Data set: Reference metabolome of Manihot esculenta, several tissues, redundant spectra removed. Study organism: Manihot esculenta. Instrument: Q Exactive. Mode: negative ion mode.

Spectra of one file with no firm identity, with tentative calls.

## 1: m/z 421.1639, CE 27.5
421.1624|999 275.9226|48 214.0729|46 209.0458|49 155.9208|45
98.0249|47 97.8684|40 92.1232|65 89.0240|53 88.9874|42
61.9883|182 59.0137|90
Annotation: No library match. No formula scored well. By mass alone: 98.0249 C4H4NO2-, 89.0240 C3H5O3-, 59.0137 C2H3O2-. Commonly read as 89.0240 (lactate), though other structures fit.

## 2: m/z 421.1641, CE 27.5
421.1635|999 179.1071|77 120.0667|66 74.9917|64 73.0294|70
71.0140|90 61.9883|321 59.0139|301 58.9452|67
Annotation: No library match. Tentative formulas, best first: C17H29N2O8S- 0.31. By mass alone: 120.0667 C4H10NO3-, 73.0294 C3H5O2-, 71.0140 C3H3O2-, 59.0139 C2H3O2-.

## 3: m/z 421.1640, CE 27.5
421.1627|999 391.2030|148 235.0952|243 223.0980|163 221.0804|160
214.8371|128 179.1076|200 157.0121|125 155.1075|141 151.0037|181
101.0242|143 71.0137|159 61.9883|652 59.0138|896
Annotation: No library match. No formula scored well. By mass alone: 155.1075 C9H15O2-, 101.0242 C4H5O3-, 71.0137 C3H3O2-, 59.0138 C2H3O2-.
